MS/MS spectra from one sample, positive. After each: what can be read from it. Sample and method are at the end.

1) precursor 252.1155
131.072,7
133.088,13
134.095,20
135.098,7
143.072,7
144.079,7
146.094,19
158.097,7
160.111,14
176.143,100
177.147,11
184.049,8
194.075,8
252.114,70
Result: Formula candidates: C12H18N3OS+ (score 0.27, explains 76%); C14H19ClNO+ (score 0.15, explains 76%). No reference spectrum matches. Retention time: 853 s.

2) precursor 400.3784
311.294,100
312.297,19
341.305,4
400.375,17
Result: Tentatively 2-hydroxyethyl-dimethyl-(2-octadecanoyloxyethyl)azanium, CCCCCCCCCCCCCCCCCC(=O)OCC[N+](C)(C)CCO or a related isomer (C24H50NO3, [M]+). Confidence 0.59. Retention time: 548 s.
Peaks:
311.294 C20H39O2+
400.375 C24H50NO3+ precursor
Structure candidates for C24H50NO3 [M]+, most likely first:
59% 2-hydroxyethyl-dimethyl-(2-octadecanoyloxyethyl)azanium, CCCCCCCCCCCCCCCCCC(=O)OCC[N+](C)(C)CCO
41% none of these

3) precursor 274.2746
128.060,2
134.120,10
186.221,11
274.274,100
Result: Best ion formula, uncertain: C16H36NO2+. Retention time: 341 s.

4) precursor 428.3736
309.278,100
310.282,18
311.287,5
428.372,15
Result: Tentatively CCCCCCCCC=CCCCCCCCC(=O)OCC[N+](C)(CCO)CCO or a related isomer (C25H50NO4, [M]+). Confidence 0.59. Retention time: 502 s.
Peaks:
309.278 C20H37O2+
428.372 C25H50NO4+ precursor
Structure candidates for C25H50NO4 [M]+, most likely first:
59% CCCCCCCCC=CCCCCCCCC(=O)OCC[N+](C)(CCO)CCO
41% none of these

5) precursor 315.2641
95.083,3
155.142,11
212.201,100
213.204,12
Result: [M+H]+ of C17H34N2O3; best candidate, uncertain: 2-[3-(decanoylamino)propyl-dimethylazaniumyl]acetate, CCCCCCCCCC(=O)NCCC[N+](C)(C)CC(=O)[O-]. Confidence 0.54. Retention time: 329 s.
Peaks:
155.142 C10H19O+
212.201 C13H26NO+
Structure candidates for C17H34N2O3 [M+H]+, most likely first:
54% 2-[3-(decanoylamino)propyl-dimethylazaniumyl]acetate, CCCCCCCCCC(=O)NCCC[N+](C)(C)CC(=O)[O-]
46% none of these

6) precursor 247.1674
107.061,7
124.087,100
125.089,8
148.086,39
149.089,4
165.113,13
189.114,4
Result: Best ion formula, uncertain: C12H19N6+. Confidence 0.74. Retention time: 854 s.
Peaks:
107.061 C6H7N2+
124.087 C6H10N3+
148.086 C8H10N3+
165.113 C8H13N4+
189.114 C10H13N4+

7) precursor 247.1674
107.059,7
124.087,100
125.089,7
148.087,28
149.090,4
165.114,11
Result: Best ion formula, uncertain: C12H19N6+. Confidence 0.74. Retention time: 856 s.
Peaks:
107.059 C6H7N2+
124.087 C6H10N3+
148.087 C8H10N3+
165.114 C8H13N4+

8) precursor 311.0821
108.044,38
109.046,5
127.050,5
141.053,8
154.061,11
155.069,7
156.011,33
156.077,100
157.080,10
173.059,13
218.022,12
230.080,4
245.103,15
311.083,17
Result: [M+H]+ of C12H14N4O4S, probably Sulfadimethoxine, COc1cc(NS(=O)(=O)c2ccc(N)cc2)nc(OC)n1. Class: Benzene and substituted derivatives. Confidence 0.79. Retention time: 292 s.
Peaks:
108.044 C6H6NO+
127.050 C5H7N2O2+
141.053 C7H9O3+
154.061 C6H8N3O2+ (*Nc1cc(OC)nc(OC)n1)
156.011 C6H6NO2S+ (*S(=O)(=O)c1ccc(N)cc1)
156.077 C6H10N3O2+ (*Nc1cc(OC)nc(OC)n1)
218.022 C6H8N3O4S+ (*S(=O)(=O)Nc1cc(OC)nc(OC)n1)
245.103 C12H13N4O2+
311.083 C12H15N4O4S+ precursor
Structure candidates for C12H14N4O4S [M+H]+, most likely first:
79% Sulfadimethoxine, COc1cc(NS(=O)(=O)c2ccc(N)cc2)nc(OC)n1
9% sulphamoprine, COc1cc(OC)nc(NS(=O)(=O)c2ccc(N)cc2)n1
5% Sulfadoxine, COc1ncnc(NS(=O)(=O)c2ccc(N)cc2)c1OC
7% none of these

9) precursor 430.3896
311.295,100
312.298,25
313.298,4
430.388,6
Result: Tentatively bis(2-hydroxyethyl)-methyl-(2-octadecanoyloxyethyl)azanium, CCCCCCCCCCCCCCCCCC(=O)OCC[N+](C)(CCO)CCO or a related isomer (C25H52NO4, [M]+). Confidence 0.62. Retention time: 535 s.
Peaks:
311.295 C20H39O2+
430.388 C25H52NO4+ precursor
Structure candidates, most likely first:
62% bis(2-hydroxyethyl)-methyl-(2-octadecanoyloxyethyl)azanium, CCCCCCCCCCCCCCCCCC(=O)OCC[N+](C)(CCO)CCO as [M]+
4% 2-(2-prop-2-enoxyethoxy)ethyl octadecanoate, C=CCOCCOCCOC(=O)CCCCCCCCCCCCCCCCC as [M+NH4]+
3% 2-[2-[2-(methylamino)ethoxy]ethoxy]ethyl octadecanoate, CCCCCCCCCCCCCCCCCC(=O)OCCOCCOCCNC as [M+H]+
31% none of these

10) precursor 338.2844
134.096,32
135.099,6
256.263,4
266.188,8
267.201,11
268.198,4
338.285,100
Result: [M+H]+ of C24H35N, probably CC(C)(C)CC(C)(C)c1ccc(Nc2ccc(C(C)(C)C)cc2)cc1. Class: Benzene and substituted derivatives. Confidence 0.74. Retention time: 663 s.
Peaks:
134.096 C9H12N+
266.188 C19H24N+ (*C(C)(C)c1ccc(Nc2ccc(C(C)(C)C)cc2)cc1)
338.285 C24H36N+ precursor
Structure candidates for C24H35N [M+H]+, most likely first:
74% CC(C)(C)CC(C)(C)c1ccc(Nc2ccc(C(C)(C)C)cc2)cc1
26% none of these

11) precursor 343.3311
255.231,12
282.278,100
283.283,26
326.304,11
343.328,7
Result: C20H43N2O2+; most likely C20H42N2O2 as [M+H]+. No structure assigned. Confidence 0.99. Retention time: 457 s.
Peaks:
255.231 C16H31O2+
282.278 C18H36NO+
326.304 C20H40NO2+
343.328 C20H43N2O2+ precursor
Structure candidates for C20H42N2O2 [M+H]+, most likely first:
30% N-[2-(2-hydroxyethylamino)ethyl]hexadecanamide, CCCCCCCCCCCCCCCC(=O)NCCNCCO
9% CCCCCCCCCCCCCCCC(=O)N(CCN)CCO (in silico)
61% none of these

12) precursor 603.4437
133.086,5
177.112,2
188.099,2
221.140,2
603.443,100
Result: C31H64NaO9+; most likely C31H64O9 as [M+Na]+. No structure assigned. This scan alone may not settle the call. Confidence 0.77. Retention time: 603 s.
Structure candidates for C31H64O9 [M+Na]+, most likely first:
12% CCCCCCCCCCCCCOCCOCCOCCOCCOCCOCCOCCOCCOCC
4% CCCCCCCCCCCCCCCOCCOCCOCCOCCOCCOCCOCCOCCO
3% CCCCCCCCCCCCOCC(C)OCC(C)OCC(C)OCCOCCOCCOCCOCCO
81% none of these

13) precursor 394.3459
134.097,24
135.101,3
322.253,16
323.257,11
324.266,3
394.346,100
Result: [M+H]+ of C28H43N, probably DODPA, CC(C)(C)CC(C)(C)c1ccc(Nc2ccc(C(C)(C)CC(C)(C)C)cc2)cc1. Class: Benzene and substituted derivatives. Confidence 0.71. Retention time: 722 s.
Peaks:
134.097 C9H12N+
322.253 C23H32N+ (*C(C)(C)c1ccc(Nc2ccc(C(C)(C)CC(C)(C)C)cc2)cc1)
324.266 C23H34N+ (*C(C)(C)c1ccc(Nc2ccc(C(C)(C)CC(C)(C)C)cc2)cc1)
394.346 C28H44N+ precursor
Structure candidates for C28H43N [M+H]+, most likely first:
71% DODPA, CC(C)(C)CC(C)(C)c1ccc(Nc2ccc(C(C)(C)CC(C)(C)C)cc2)cc1
12% CCCCCC(C)(C)c1ccc(Nc2ccc(C(C)(C)CCCCC)cc2)cc1
4% CCC(C)(C)C(C)(C)c1ccc(Nc2ccc(C(C)(C)C(C)(C)CC)cc2)cc1
13% none of these

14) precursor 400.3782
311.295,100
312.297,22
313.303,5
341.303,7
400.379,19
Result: Tentatively 2-hydroxyethyl-dimethyl-(2-octadecanoyloxyethyl)azanium, CCCCCCCCCCCCCCCCCC(=O)OCC[N+](C)(C)CCO or a related isomer (C24H50NO3, [M]+). Confidence 0.59. Retention time: 551 s.
Peaks:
311.295 C20H39O2+
341.303 C21H41O3+
400.379 C24H50NO3+ precursor
Structure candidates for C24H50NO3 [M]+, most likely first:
59% 2-hydroxyethyl-dimethyl-(2-octadecanoyloxyethyl)azanium, CCCCCCCCCCCCCCCCCC(=O)OCC[N+](C)(C)CCO
41% none of these

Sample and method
Source given for the study: Homo sapiens
MS platform: maXis
Run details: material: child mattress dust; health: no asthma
Project: Mattress Dust
MassIVE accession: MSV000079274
